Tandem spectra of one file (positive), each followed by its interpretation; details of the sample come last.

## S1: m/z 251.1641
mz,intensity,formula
55.0551,59,C4H7+
67.0551,99,C5H7+
69.0706,56,C5H9+
79.0548,60,C6H7+
81.0706,267,C6H9+
83.0498,56,C5H7O+
91.0548,61,C7H7+
93.0705,126,C7H9+
95.0860,124,C7H11+
98.9759,79,
98.9845,337,
105.0702,150,C8H9+
107.0859,104,C8H11+
109.1016,110,C8H13+
116.9861,55,
119.0857,99,C9H11+
121.1013,100,C9H13+
123.1171,85,C9H15+
131.0857,79,C10H11+
133.1013,91,C10H13+
145.1012,128,C11H13+
147.1169,80,C11H15+
173.0961,55,C12H13O+ loss of C3H10O2
175.1116,81,C12H15O+ loss of C3H8O2
203.1429,88,C14H19O+ loss of CH4O2
215.1431,91,C15H19O+ loss of 2 H2O
233.1535,96,C15H21O2+ loss of H2O
251.1642,999,C15H23O3+ (precursor)
Assignment: The ion is C15H23O3+. Energy setting: 27.5.

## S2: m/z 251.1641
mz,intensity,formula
53.0393,32,
55.0551,248,C4H7+
57.0707,34,
67.0549,105,C5H7+
69.0706,40,C5H9+
71.0499,506,C4H7O+
79.0549,101,C6H7+
81.0705,337,C6H9+
83.0498,276,C5H7O+
91.0546,74,C7H7+
93.0706,80,C7H9+
95.0498,112,C6H7O+
95.0861,103,C7H11+
98.9846,999,
105.0703,55,C8H9+
107.0860,147,C8H11+
109.0650,66,C7H9O+
109.1013,76,C8H13+
116.9948,35,
119.0858,36,
121.1014,63,C9H13+
123.0806,41,C8H11O+
123.1170,318,C9H15+
133.1010,73,C10H13+
151.1118,306,C10H15O+
174.9925,50,
195.1168,35,
251.1629,75,C15H23O3+ (precursor)
Assignment: The ion is C15H23O3+. Energy setting: 27.5.

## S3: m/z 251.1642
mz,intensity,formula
55.0187,47,C3H3O+
55.0551,141,C4H7+
67.0550,98,C5H7+
69.0707,122,C5H9+
71.0499,202,C4H7O+
79.0548,87,C6H7+
81.0705,242,C6H9+
83.0498,146,C5H7O+
91.0548,83,C7H7+
93.0705,115,C7H9+
95.0861,98,C7H11+
98.9846,999,
105.0703,125,C8H9+
107.0860,132,C8H11+
109.1015,141,C8H13+
115.0392,130,C5H7O3+
119.0859,96,C9H11+
121.0653,51,C8H9O+
121.1016,73,C9H13+
123.1169,101,C9H15+
131.0855,70,C10H11+
133.1013,69,C10H13+
145.1010,86,C11H13+
151.1118,96,C10H15O+
159.1169,88,C12H15+ loss of C3H8O3
209.0803,71,
233.1539,56,C15H21O2+ loss of H2O
251.1623,122,C15H23O3+ (precursor)
Assignment: The ion is C15H23O3+. Energy setting: 27.5.

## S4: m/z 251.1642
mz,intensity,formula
67.0551,96,C5H7+
69.0343,90,C4H5O+
71.0499,356,C4H7O+
81.0706,143,C6H9+
91.0548,110,C7H7+
93.0704,142,C7H9+
95.0497,109,C6H7O+
95.0860,135,C7H11+
97.0653,93,C6H9O+
98.9847,999,
105.0703,136,C8H9+
107.0859,160,C8H11+
109.1017,113,C8H13+
119.0859,253,C9H11+
121.1014,274,C9H13+
123.0807,88,C8H11O+
125.0599,148,C7H9O2+
137.0961,325,C9H13O+
145.1013,163,C11H13+
147.0804,465,C10H11O+
147.1169,115,C11H15+
149.0963,100,C10H13O+
163.1118,354,C11H15O+ loss of C4H8O2
175.1120,119,C12H15O+ loss of C3H8O2
179.1431,170,C12H19O+ loss of C3H4O2
181.1222,93,C11H17O2+ loss of C4H6O
233.1537,415,C15H21O2+ loss of H2O
251.1640,645,C15H23O3+ (precursor)
Assignment: Ion C15H23O3+, likely [M+H]+ of C15H22O3; structure open. Energy setting: 27.5.

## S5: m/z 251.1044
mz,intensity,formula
55.0550,67,C4H7+
67.0550,49,C5H7+
69.0707,75,C5H9+
71.0499,67,C4H7O+
79.0550,108,C6H7+
81.0705,87,C6H9+
91.0548,189,C7H7+
93.0705,999,C7H9+
95.0493,35,
95.0862,70,C7H11+
97.0653,86,C6H9O+
98.9846,233,H4O4P+
105.0703,66,C8H9+
107.0860,579,C8H11+
109.0648,33,
109.1014,52,C8H13+
119.0494,36,
123.1174,34,
135.1169,773,C10H15+
147.0439,118,C9H7O2+
153.1273,219,C10H17O+ loss of H3PO4
Assignment: Ion formula probably C10H20O5P+. Energy setting: 27.5.

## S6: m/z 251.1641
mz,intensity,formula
55.0551,213,C4H7+
57.0706,56,C4H9+
67.0550,352,C5H7+
69.0706,91,C5H9+
71.0499,363,C4H7O+
79.0549,151,C6H7+
81.0706,534,C6H9+
83.0498,232,C5H7O+
83.0861,56,C6H11+
91.0549,101,C7H7+
93.0705,154,C7H9+
95.0861,336,C7H11+
97.0651,52,C6H9O+
98.9847,999,
105.0703,80,C8H9+
107.0859,171,C8H11+
109.1016,235,C8H13+
119.0859,76,C9H11+
121.1015,115,C9H13+
123.1170,254,C9H15+
133.1013,120,C10H13+
135.1170,80,C10H15+
149.0234,163,
151.1118,248,C10H15O+
174.9921,58,
215.1799,68,
233.1907,66,
251.1626,173,C15H23O3+ (precursor)
Assignment: The ion is C15H23O3+. Energy setting: 27.5.

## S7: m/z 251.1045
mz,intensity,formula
55.0550,34,
67.0551,46,C5H7+
69.0706,38,
71.0500,438,C4H7O+
73.0656,39,
79.0550,57,C6H7+
81.0707,275,C6H9+
91.0552,60,C7H7+
93.0705,390,C7H9+
95.0863,57,C7H11+
97.0654,213,C6H9O+
98.9848,154,H4O4P+
107.0860,237,C8H11+
109.1016,56,C8H13+
111.0810,38,
123.1172,135,C9H15+
135.1170,392,C10H15+
153.1276,999,C10H17O+ loss of H3PO4
Assignment: Ion formula probably C10H20O5P+. Energy setting: 27.5.

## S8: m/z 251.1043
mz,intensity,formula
55.0551,52,C4H7+
59.0500,51,C3H7O+
67.0551,68,C5H7+
69.0707,80,C5H9+
71.0499,357,C4H7O+
79.0550,97,C6H7+
81.0706,279,C6H9+
91.0547,61,C7H7+
93.0704,284,C7H9+
95.0861,124,C7H11+
97.0654,145,C6H9O+
98.9847,680,H4O4P+
105.0703,49,C8H9+
107.0860,234,C8H11+
109.1017,81,C8H13+
111.0809,41,C7H11O+
121.1015,34,
123.1172,136,C9H15+
135.1169,405,C10H15+
145.1013,41,
153.1275,999,C10H17O+ loss of H3PO4
174.9928,36,
251.1052,52,C10H20O5P+ (precursor)
Assignment: Ion formula probably C10H20O5P+. Energy setting: 27.5.

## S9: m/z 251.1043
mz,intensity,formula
53.0394,43,C4H5+
69.0705,44,C5H9+
71.0499,636,C4H7O+
79.0549,40,C6H7+
81.0341,634,C5H5O+
81.0706,218,C6H9+
85.0290,76,C4H5O2+
93.0704,148,C7H9+
95.0860,58,C7H11+
97.0656,61,C6H9O+
98.9847,317,H4O4P+
99.0446,55,C5H7O2+
107.0858,91,C8H11+
109.0288,668,C6H5O2+
109.1014,36,
111.0805,35,
123.1171,95,C9H15+
127.0390,80,
135.1169,220,C10H15+
136.0619,118,
153.1274,999,C10H17O+ loss of H3PO4
233.1018,69,
Assignment: Ion formula probably C10H20O5P+. Energy setting: 27.5.

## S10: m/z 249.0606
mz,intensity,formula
53.0395,158,C4H5+
55.0186,48,C3H3O+
57.0343,83,C3H5O+
61.0293,64,C2H5O2+
68.9977,93,C3HO2+
69.0343,996,C4H5O+
70.0813,85,
71.0499,155,C4H7O+
81.0342,700,C5H5O+
85.0291,815,C4H5O2+
87.0083,388,C3H3O3+
97.0290,284,C5H5O2+
99.0446,320,C5H7O2+
105.0188,114,C3H5O4+
109.0288,535,C6H5O2+
119.0860,60,
127.0393,999,C6H7O3+
129.0184,76,C5H5O4+
139.0392,35,
145.0490,32,
147.0283,52,C5H7O5+
147.0795,44,
203.1795,37,
213.0402,41,C9H9O6+ loss of 2 H2O
231.0500,98,C9H11O7+ loss of H2O
Assignment: [M+H-H2O]+ of C9H14O9; a weak lead is O=C(O)CC(=O)OCC1OC(O)C(O)C(O)C1O or something close to it. Energy setting: 27.5.
Chance of each structure for C9H14O9 [M+H-H2O]+: O=C(O)CC(=O)OCC1OC(O)C(O)C(O)C1O, p=53%; O=CC(O)C(O)C(O)C(O)COC(=O)CC(=O)O, p=4%; none of these, p=43%

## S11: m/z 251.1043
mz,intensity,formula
55.0550,51,C4H7+
67.0551,55,C5H7+
69.0707,74,C5H9+
71.0499,349,C4H7O+
79.0549,72,C6H7+
81.0706,262,C6H9+
91.0548,133,C7H7+
93.0705,338,C7H9+
95.0861,67,C7H11+
97.0653,98,C6H9O+
98.9847,409,H4O4P+
105.0705,35,
107.0860,207,C8H11+
109.1014,48,C8H13+
111.0808,53,C7H11O+
120.0809,34,
123.1172,99,C9H15+
135.1169,400,C10H15+
153.1274,999,C10H17O+ loss of H3PO4
206.0817,32,
251.1075,58,C10H20O5P+ (precursor)
Assignment: Ion formula probably C10H20O5P+. Energy setting: 27.5.

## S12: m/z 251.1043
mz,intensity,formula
67.0549,36,
69.0706,59,C5H9+
71.0499,402,C4H7O+
73.0653,39,
79.0548,57,C6H7+
81.0705,258,C6H9+
91.0545,32,
93.0704,249,C7H9+
95.0861,65,C7H11+
97.0651,76,C6H9O+
98.9847,134,H4O4P+
107.0859,187,C8H11+
109.1017,61,C8H13+
111.0806,39,
123.1168,117,C9H15+
135.1169,321,C10H15+
153.1274,999,C10H17O+ loss of H3PO4
Assignment: Ion formula probably C10H20O5P+. Energy setting: 27.5.

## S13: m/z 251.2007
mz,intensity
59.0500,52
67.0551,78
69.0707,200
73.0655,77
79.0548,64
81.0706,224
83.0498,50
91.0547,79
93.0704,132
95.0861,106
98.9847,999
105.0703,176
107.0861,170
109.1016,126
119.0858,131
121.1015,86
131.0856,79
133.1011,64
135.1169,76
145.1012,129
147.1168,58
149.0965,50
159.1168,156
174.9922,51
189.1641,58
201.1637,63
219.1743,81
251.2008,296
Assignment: The ion is C16H27O2+. Energy setting: 27.5.

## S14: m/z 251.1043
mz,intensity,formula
55.0550,37,
57.0707,35,
69.0705,76,C5H9+
71.0499,385,C4H7O+
73.0654,35,
79.0549,129,C6H7+
81.0705,256,C6H9+
91.0547,135,C7H7+
93.0704,599,C7H9+
95.0497,45,C6H7O+
95.0859,81,C7H11+
97.0652,156,C6H9O+
98.9846,431,H4O4P+
105.0704,39,
107.0860,512,C8H11+
109.1019,50,C8H13+
111.0806,33,
119.0853,37,
123.1169,125,C9H15+
135.1169,638,C10H15+
153.1274,999,C10H17O+ loss of H3PO4
233.0947,37,
251.1050,47,C10H20O5P+ (precursor)
Assignment: Ion formula probably C10H20O5P+. Energy setting: 27.5.

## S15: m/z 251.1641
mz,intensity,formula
67.0551,357,C5H7+
79.0548,326,C6H7+
81.0705,738,C6H9+
83.0498,319,C5H7O+
85.0290,245,C4H5O2+
91.0548,444,C7H7+
93.0704,825,C7H9+
95.0862,322,C7H11+
98.9846,999,
105.0703,942,C8H9+
107.0859,480,C8H11+
109.0651,216,C7H9O+
117.0702,253,C9H9+
119.0858,381,C9H11+
121.0649,220,C8H9O+
121.1015,449,C9H13+
131.0857,448,C10H11+
133.1012,571,C10H13+
145.1013,394,C11H13+
147.0808,230,C10H11O+
147.1169,312,C11H15+
163.1118,224,C11H15O+ loss of C4H8O2
175.1118,481,C12H15O+ loss of C3H8O2
193.1223,330,C12H17O2+ loss of C3H6O
203.1433,261,C14H19O+ loss of CH4O2
221.1535,309,C14H21O2+ loss of CH2O
233.1536,496,C15H21O2+ loss of H2O
251.1642,944,C15H23O3+ (precursor)
Assignment: The ion is C15H23O3+. Energy setting: 27.5.

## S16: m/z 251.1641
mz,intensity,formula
55.0551,190,C4H7+
67.0550,161,C5H7+
69.0707,106,C5H9+
71.0499,392,C4H7O+
79.0549,144,C6H7+
81.0705,405,C6H9+
83.0498,262,C5H7O+
91.0548,137,C7H7+
93.0705,134,C7H9+
95.0497,79,C6H7O+
95.0861,167,C7H11+
98.9846,999,
105.0703,137,C8H9+
107.0862,120,C8H11+
109.0651,68,C7H9O+
109.1014,122,C8H13+
117.0702,42,C9H9+
119.0858,79,C9H11+
121.1014,65,C9H13+
123.1171,206,C9H15+
131.0856,73,C10H11+
133.1012,65,C10H13+
145.1011,58,C11H13+
151.1118,214,C10H15O+
159.1167,41,C12H15+ loss of C3H8O3
174.9922,49,
233.1534,131,C15H21O2+ loss of H2O
251.1643,117,C15H23O3+ (precursor)
Assignment: The ion is C15H23O3+. Energy setting: 27.5.

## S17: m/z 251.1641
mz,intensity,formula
55.0551,244,C4H7+
67.0551,88,C5H7+
69.0706,52,C5H9+
71.0499,390,C4H7O+
79.0549,83,C6H7+
81.0706,235,C6H9+
83.0498,276,C5H7O+
91.0547,65,C7H7+
93.0704,85,C7H9+
95.0494,36,
95.0861,96,C7H11+
98.9846,999,
105.0704,72,C8H9+
107.0858,93,C8H11+
109.0654,67,C7H9O+
109.1015,87,C8H13+
116.9948,40,
119.0856,34,
121.0650,32,
121.1013,46,C9H13+
123.1170,170,C9H15+
133.1012,59,C10H13+
145.1012,35,
151.1118,200,C10H15O+
174.9924,57,
209.0807,37,
251.1620,99,C15H23O3+ (precursor)
Assignment: The ion is C15H23O3+. Energy setting: 27.5.

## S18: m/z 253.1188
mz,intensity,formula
56.9657,35,
69.0343,32,
73.0656,52,C4H9O+
85.0291,115,C4H5O2+
97.0289,34,
98.9847,262,
103.0547,46,C8H7+
120.0811,999,C8H10N+
127.0391,34,
253.1187,47,C12H17N2O4+ (precursor)
Assignment: [M+H]+ of C12H16N2O4; a weak lead is H-Phe-Ser-OH, NC(Cc1ccccc1)C(=O)NC(CO)C(=O)O or something close to it. Likely class: Carboxylic acids and derivatives. Energy setting: 27.5.
Chance of each structure for C12H16N2O4 [M+H]+: H-Phe-Ser-OH, NC(Cc1ccccc1)C(=O)NC(CO)C(=O)O, p=59%; none of these, p=41%

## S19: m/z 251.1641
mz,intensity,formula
59.0500,243,C3H7O+
71.0499,139,C4H7O+
73.0655,77,C4H9O+
81.0706,183,C6H9+
91.0548,65,C7H7+
93.0704,149,C7H9+
95.0862,78,C7H11+
98.9846,342,
105.0702,68,C8H9+
107.0860,250,C8H11+
109.1015,102,C8H13+
119.0858,87,C9H11+
121.1015,103,C9H13+
123.1170,82,C9H15+
133.1012,70,C10H13+
135.1170,250,C10H15+
145.1011,83,C11H13+
151.1118,68,C10H15O+
153.1274,456,C10H17O+ loss of C5H6O2
173.1327,137,C13H17+ loss of C2H6O3
175.1120,257,C12H15O+ loss of C3H8O2
179.1432,121,C12H19O+ loss of C3H4O2
189.1275,72,C13H17O+ loss of C2H6O2
191.1432,113,C13H19O+ loss of C2H4O2
205.1224,71,C13H17O2+ loss of C2H6O
215.1434,173,C15H19O+ loss of 2 H2O
233.1536,222,C15H21O2+ loss of H2O
251.1642,999,C15H23O3+ (precursor)
Assignment: Ion C15H23O3+, likely [M+H]+ of C15H22O3; structure open. Energy setting: 27.5.

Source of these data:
Species named by the depositors: Solidago canadensis
Mass spectrometer: Q Exactive
Dataset: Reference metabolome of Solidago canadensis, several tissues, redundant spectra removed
